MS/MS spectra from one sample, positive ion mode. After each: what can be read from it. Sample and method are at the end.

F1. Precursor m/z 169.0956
strong (>30%): 169.0970 [C8H13N2O2+ precursor] 70.0648 [C4H8N+ (C4H5NO2 lost)]
medium (5-30%): 140.0524 113.1049 98.0598 [C5H8NO+ (C3H5NO lost)] 72.0439 [C3H6NO+ (C5H7NO lost)]
weak (<5%): 141.0985 112.9985 98.0926 96.0786
ID: [M+H]+ of C8H12N2O2; best candidate, uncertain: Cyclo(-Ala-Pro), CC1N=C(O)C2CCCN2C1=O. This scan alone may not settle the call. Eluted at 0.7 min.
Chance of each structure for C8H12N2O2 [M+H]+: Cyclo(-Ala-Pro), CC1N=C(O)C2CCCN2C1=O: 68%; not listed: 32%

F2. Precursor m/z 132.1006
strong (>30%): 132.1022 [C6H14NO2+ precursor] 79.0549 [C6H7+ (2 H2O + NH3 lost)] 77.0388 73.0285 [C3H5O2+ (C3H9N lost)] 65.0376 [C5H5+ (CH9NO2 lost)] 59.0721 58.0644 [C3H8N+ (C3H6O2 lost)]
medium (5-30%): 105.0476 60.0800 [C3H10N+ (C3H4O2 lost)] 51.0243 [C4H3+ (C2H11NO2 lost)]
ID: Ion formula probably C6H14NO2+. Eluted at 0.3 min.
Chance of each structure: (3-hydroxy-2-oxopropyl)-trimethylazanium, C[N+](C)(C)CC(=O)CO as [M]+: 20%; Beta-alanine betaine, C[N+](C)(C)CCC(=O)[O-] as [M+H]+: 4%; not listed: 76%

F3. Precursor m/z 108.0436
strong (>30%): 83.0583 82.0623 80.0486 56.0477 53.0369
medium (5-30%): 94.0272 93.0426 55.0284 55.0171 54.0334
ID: Composition C6H6NO+; not identified further. Much of the strong signal is not assigned to this ion. Eluted at 0.4 min.

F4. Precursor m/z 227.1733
strong (>30%): 86.0958 [C5H12N+]
medium (5-30%): 227.1700 199.1740 182.1521 [C11H20NO+ (CH3NO lost)] 154.1594 [C10H20N+ (C2H3NO2 lost)] 114.0890 98.0946 [C6H12N+] 87.1018 86.0574 79.0588
ID: Composition C12H23N2O2+; not identified further. Likely class: Carboxylic acids and derivatives. This scan alone may not settle the call. Eluted at 1.5 min.
Chance of each structure: Leucylleucine, CC(C)CC(N)C(=O)NC(CC(C)C)C(=O)O as [M+H-H2O]+: 21%; Cyclo(L-leucyl-leucyl), CC(C)CC1NC(=O)C(CC(C)C)NC1=O as [M+H]+: 5%; Cyclo-(Leu-Ile), CCC(C)C1N=C(O)C(CC(C)C)N=C1O as [M+H]+: 5%; not listed: 69%

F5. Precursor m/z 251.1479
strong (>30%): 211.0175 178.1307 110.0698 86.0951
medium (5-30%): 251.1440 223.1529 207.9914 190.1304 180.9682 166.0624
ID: Ion formula probably C12H19N4O2+. Eluted at 0.5 min.

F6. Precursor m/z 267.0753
strong (>30%): 267.0745 [C10H16N2NaO3S+ precursor]
medium (5-30%): 239.0832 [C9H16N2NaO2S+ (CO lost)] 225.0300 [C7H10N2NaO3S+ (C3H6 lost)] 203.0745 [C9H15O3S+ (CHN2Na lost)] 183.9910 100.0698
weak (<5%): 224.0933 224.0313 205.0964
ID: Ion formula probably C10H16N2NaO3S+. This scan alone may not settle the call. Eluted at 0.6 min.
Chance of each structure for C10H16N2O3S [M+Na]+: Cyclo(L-Pro-OMet), C[S+]([O-])CCC1NC(=O)C2CCCN2C1=O: 26%; not listed: 74%

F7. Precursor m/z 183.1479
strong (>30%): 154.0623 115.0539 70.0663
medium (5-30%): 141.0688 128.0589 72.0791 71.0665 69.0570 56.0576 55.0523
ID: Composition C10H19N2O+; not identified further. This scan alone may not settle the call. Much of the strong signal is not assigned to this ion. Eluted at 1.2 min.

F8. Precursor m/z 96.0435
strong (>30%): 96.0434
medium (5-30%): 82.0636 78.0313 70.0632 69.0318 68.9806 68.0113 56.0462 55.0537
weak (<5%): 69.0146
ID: Composition C5H6NO+; not identified further. This scan alone may not settle the call. Eluted at 0.4 min.

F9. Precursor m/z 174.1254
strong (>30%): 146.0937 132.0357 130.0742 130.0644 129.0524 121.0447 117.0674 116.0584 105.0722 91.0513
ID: Ion formula probably C12H16N+. This scan alone may not settle the call. Much of the strong signal is not assigned to this ion. Eluted at 1.4 min.

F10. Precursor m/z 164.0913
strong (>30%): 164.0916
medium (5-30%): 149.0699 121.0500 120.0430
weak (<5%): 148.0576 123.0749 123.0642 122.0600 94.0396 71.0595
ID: [M+H]+ of C7H9N5; best candidate, uncertain: 6-dimethylaminopurine, CN(C)c1ncnc2nc[nH]c12. Eluted at 0.7 min.

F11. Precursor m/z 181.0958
strong (>30%): 70.0655 [C4H8N+]
medium (5-30%): 125.0689 [C6H9N2O+ (C3H4O lost)] 123.0898 [C7H11N2+ (C2H2O2 lost)] 109.0727 84.0463 68.0510 58.0636 [C3H8N+] 56.0473 56.0140 [C2H2NO+] 55.0527 [C4H7+]
ID: Ion formula probably C9H13N2O2+. Eluted at 0.5 min.

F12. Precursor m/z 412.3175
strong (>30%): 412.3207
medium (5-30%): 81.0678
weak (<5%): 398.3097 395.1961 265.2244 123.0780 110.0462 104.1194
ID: Composition C27H42NO2+; not identified further. This scan alone may not settle the call. Eluted at 1.6 min.

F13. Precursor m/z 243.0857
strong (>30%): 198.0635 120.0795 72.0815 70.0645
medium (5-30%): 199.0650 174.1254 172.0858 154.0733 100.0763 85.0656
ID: Composition C12H11N4O2+; not identified further. This scan alone may not settle the call. Eluted at 1.4 min.

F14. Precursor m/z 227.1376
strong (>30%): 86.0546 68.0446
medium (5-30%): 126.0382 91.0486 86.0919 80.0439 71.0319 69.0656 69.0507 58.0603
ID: Composition C11H19N2O3+; not identified further. This scan alone may not settle the call. Much of the strong signal is not assigned to this ion. Eluted at 0.9 min.

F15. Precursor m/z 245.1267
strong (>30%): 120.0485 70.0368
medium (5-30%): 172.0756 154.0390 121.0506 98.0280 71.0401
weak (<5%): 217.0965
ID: Ion formula probably C14H17N2O2+. This scan alone may not settle the call. Much of the strong signal is not assigned to this ion. Eluted at 1.3 min.

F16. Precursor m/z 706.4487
strong (>30%): 706.4543 [C39H64NO10+ precursor]
weak (<5%): 544.3555 126.1255 98.0949 [C6H12N+] 71.0506
ID: [M+H]+ of C39H63NO10; a weak lead is beta-Chaconine, CC1CCC2C(C)C3C(CC4C5CC=C6CC(OC7OC(CO)C(O)C(O)C7OC7OC(C)C(O)C(O)C7O)CCC6(C)C5CCC43C)N2C1 or something close to it. Eluted at 1.4 min.
Chance of each structure for C39H63NO10 [M+H]+: beta-Chaconine, CC1CCC2C(C)C3C(CC4C5CC=C6CC(OC7OC(CO)C(O)C(O)C7OC7OC(C)C(O)C(O)C7O)CCC6(C)C5CCC43C)N2C1: 51%; not listed: 49%

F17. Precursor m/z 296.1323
strong (>30%): 296.1340 [C12H18N5O4+ precursor] 164.0936 [C7H10N5+]
medium (5-30%): 242.9796 192.0173 165.0939
weak (<5%): 278.9530 256.1177 255.0354
ID: [M+H]+ of C12H17N5O4; a weak lead is n6-ethyladenosine, CCNc1ncnc2c1ncn2C1OC(CO)C(O)C1O or something close to it. Eluted at 0.7 min.
Chance of each structure for C12H17N5O4 [M+H]+: N6,N6-Dimethyladenosine, CN(C)c1ncnc2c1ncn2C1OC(CO)C(O)C1O: 30%; n6-ethyladenosine, CCNc1ncnc2c1ncn2C1OC(CO)C(O)C1O: 3%; not listed: 67%

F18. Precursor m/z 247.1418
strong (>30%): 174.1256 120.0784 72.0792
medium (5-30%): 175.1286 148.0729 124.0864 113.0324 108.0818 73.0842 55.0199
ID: Ion formula probably C14H19N2O2+. This scan alone may not settle the call. Eluted at 1.4 min.

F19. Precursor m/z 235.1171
strong (>30%): 235.1171 [C11H15N4O2+ precursor] 110.0722 70.0667
medium (5-30%): 217.1026 208.0102 207.1222 [C10H15N4O+ (CO lost)] 149.0773 121.0416 84.0609 72.0426
ID: Likely Cyclo(his-pro), O=C1C(Cc2cnc[nH]2)N=C(O)C2CCCN12 (C11H14N4O2, [M+H]+). Likely class: Carboxylic acids and derivatives. Eluted at 0.4 min.
Chance of each structure for C11H14N4O2 [M+H]+: Cyclo(his-pro), O=C1C(Cc2cnc[nH]2)N=C(O)C2CCCN12: 84%; not listed: 16%

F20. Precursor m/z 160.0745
strong (>30%): 130.0643 [C9H8N+ (CH2O lost)] 115.0533 [C9H7+ (CH3NO lost)]
medium (5-30%): 143.0719 131.0684 117.0561 116.0568 103.0536 [C8H7+ (C2H3NO lost)] 90.0467 77.0378 [C6H5+ (C4H5NO lost)] 65.0370 [C5H5+ (C5H5NO lost)]
ID: [M+H]+ of C10H9NO; best candidate, uncertain: quinolin-4-ylmethanol, OCc1ccnc2ccccc12. Eluted at 0.5 min.
Chance of each structure for C10H9NO [M+H]+: quinolin-4-ylmethanol, OCc1ccnc2ccccc12: 57%; not listed: 43%

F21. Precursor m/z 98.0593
strong (>30%): 70.0663 [C4H8N+ (CO lost)] 68.0490 [C4H6N+ (CH2O lost)]
medium (5-30%): 98.0589 [C5H8NO+ precursor] 83.0584 81.9344 72.0795 71.9300 69.0552 55.0524 [C4H7+ (HNCO lost)] 53.0380 [C4H5+ (CH3NO lost)]
ID: Likely formula C5H7NO ([M+H]+, ion C5H8NO+). This scan alone may not settle the call. Eluted at 1.2 min.
Chance of each structure: 3,4-dihydro-2H-pyrrole-5-carbaldehyde, O=CC1=NCCC1 as [M+H]+: 11%; Proline, O=C(O)C1CCCN1 as [M+H-H2O]+: 6%; 5-methyl-6H-1,3-oxazine, CC1=CN=COC1 as [M+H]+: 3%; not listed: 80%

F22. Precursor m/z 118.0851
strong (>30%): 58.0643 [C3H8N+ (C2H4O2 lost)]
medium (5-30%): 93.0409 91.0541 78.0324 77.0396 66.0350 [C4H4N+ (CH8O2 lost)] 65.0378 [C5H5+ (2 H2O + NH3 lost)] 53.0362 52.0175 [C3H2N+ (C2H10O2 lost)] 51.0225 [C4H3+ (CH9NO2 lost)]
ID: Ion formula probably C5H12NO2+. Eluted at 0.8 min.

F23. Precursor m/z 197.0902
strong (>30%): 141.0620 86.0594 [C4H8NO+] 68.0487 [C4H6N+]
medium (5-30%): 167.0766 102.0448 93.0441 [C5H5N2+] 84.9571 84.0414 59.0686 58.0656 [C3H8N+]
ID: Likely formula C9H12N2O3 ([M+H]+, ion C9H13N2O3+). Eluted at 0.8 min.
Chance of each structure for C9H12N2O3 [M+H]+: C=CCN1C(=O)N2CCCC2(O)C1=O: 4%; C=CCN1C(=O)C2CC(O)CN2C1=O (in silico): 3%; C=CC1NC(=O)C2CC(O)CN2C1=O (in silico): 3%; O=C1C2CC(O)CN2C(=O)N1C1CC1 (in silico): 3%; not listed: 87%

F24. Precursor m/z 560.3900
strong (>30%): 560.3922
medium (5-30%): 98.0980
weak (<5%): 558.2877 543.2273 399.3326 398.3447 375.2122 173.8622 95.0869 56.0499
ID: Ion formula probably C33H54NO6+. Eluted at 1.5 min.

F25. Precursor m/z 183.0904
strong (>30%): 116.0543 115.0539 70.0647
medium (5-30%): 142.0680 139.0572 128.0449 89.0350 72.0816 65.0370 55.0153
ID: [M+H]+ of C12H10N2; best candidate, uncertain: Harman, Cc1nccc2c1[nH]c1ccccc12. Eluted at 1.2 min.

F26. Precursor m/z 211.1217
strong (>30%): 211.1227 [C14H15N2+ precursor] 182.0830
medium (5-30%): 184.1546 183.0854 169.0762 [C11H9N2+ (C3H6 lost)] 86.0924
weak (<5%): 196.0962 154.0623 141.1000 120.0799 [C8H10N+ (C6H5N lost)]
ID: Likely formula C14H14N2 ([M+H]+, ion C14H15N2+). This scan alone may not settle the call. Eluted at 1.3 min.
Chance of each structure: 1-propyl-9H-pyrido[3,4-b]indole, CCCc1nccc2c1[nH]c1ccccc12 as [M+H]+: 40%; 1-ethyl-2-methyl-9H-pyrido[3,4-b]indol-2-ium, CCc1c2[nH]c3ccccc3c2cc[n+]1C as [M]+: 4%; 3-Amino-9-ethylcarbazole, CCn1c2ccccc2c2cc(N)ccc21 as [M+H]+: 3%; not listed: 53%

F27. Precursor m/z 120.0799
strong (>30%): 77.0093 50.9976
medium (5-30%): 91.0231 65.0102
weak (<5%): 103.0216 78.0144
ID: Ion formula probably C8H10N+. This scan alone may not settle the call. Much of the strong signal is not assigned to this ion. Eluted at 1.1 min.

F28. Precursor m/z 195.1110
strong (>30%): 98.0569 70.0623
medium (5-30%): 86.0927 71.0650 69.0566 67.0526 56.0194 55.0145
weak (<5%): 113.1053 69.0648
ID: Composition C10H15N2O2+; not identified further. This scan alone may not settle the call. Much of the strong signal is not assigned to this ion. Eluted at 0.9 min.

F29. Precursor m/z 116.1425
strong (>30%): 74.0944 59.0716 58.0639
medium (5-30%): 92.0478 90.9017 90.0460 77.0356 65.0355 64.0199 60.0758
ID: Composition C7H18N+; not identified further. This scan alone may not settle the call. Much of the strong signal is not assigned to this ion. Eluted at 0.5 min.

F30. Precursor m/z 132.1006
strong (>30%): 132.1008 [C6H14NO2+ precursor] 59.0715 58.0634 [C3H8N+ (C3H6O2 lost)]
medium (5-30%): 107.0471 106.0662 91.0529 78.0420 77.0351 73.0261 60.0811 [C3H10N+ (C3H4O2 lost)]
ID: Composition C6H14NO2+; not identified further. This scan alone may not settle the call. Eluted at 0.8 min.
Chance of each structure: (2-hydroxy-3-oxopropyl)-trimethylazanium, C[N+](C)(C)CC(O)C=O as [M]+: 17%; Beta-alanine betaine, C[N+](C)(C)CCC(=O)[O-] as [M+H]+: 13%; not listed: 70%

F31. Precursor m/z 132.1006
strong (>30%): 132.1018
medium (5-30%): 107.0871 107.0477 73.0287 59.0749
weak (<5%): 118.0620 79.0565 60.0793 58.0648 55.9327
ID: Composition C6H14NO2+; not identified further. This scan alone may not settle the call. Eluted at 1.4 min.

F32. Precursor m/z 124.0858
strong (>30%): 124.0863 [C6H10N3+ precursor] 83.0595 [C4H7N2+ (C2H3N lost)]
medium (5-30%): 108.0414 107.0575 84.0422 81.0750 80.0468 66.0352 [C4H4N+ (C2H6N2 lost)] 56.0482 [C3H6N+ (C3H4N2 lost)] 55.9739
ID: Composition C6H10N3+; not identified further. This scan alone may not settle the call. Eluted at 1.7 min.

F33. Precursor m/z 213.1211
strong (>30%): 213.1224 [C10H17N2O3+ precursor] 185.1298 139.1243 122.0979 86.0586 [C4H8NO+] 72.0825
medium (5-30%): 178.0551 123.0956 114.0556 [C5H8NO2+ (C5H9NO lost)] 58.0659 [C3H8N+]
ID: Likely formula C10H16N2O3 ([M+H]+, ion C10H17N2O3+). This scan alone may not settle the call. Eluted at 0.7 min.
Chance of each structure for C10H16N2O3 [M+H]+: CC(C)C1NC(=O)C2CC(O)CN2C1=O: 43%; CC(C)C1NC(=O)C2C(O)CCN2C1=O: 6%; not listed: 51%

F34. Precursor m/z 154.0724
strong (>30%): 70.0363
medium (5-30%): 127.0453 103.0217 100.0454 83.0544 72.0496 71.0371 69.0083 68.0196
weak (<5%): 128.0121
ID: Ion formula probably C5H8N5O+. This scan alone may not settle the call. Much of the strong signal is not assigned to this ion. Eluted at 1.3 min.

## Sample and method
Organism: Antarctic bacteria
Mass spectrometer: Agilent QTOF
Preparation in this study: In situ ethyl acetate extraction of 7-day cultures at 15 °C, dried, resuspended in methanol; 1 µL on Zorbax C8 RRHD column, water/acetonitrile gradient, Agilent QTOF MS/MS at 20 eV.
This injection: medium: M1; treatment: untreated control
Data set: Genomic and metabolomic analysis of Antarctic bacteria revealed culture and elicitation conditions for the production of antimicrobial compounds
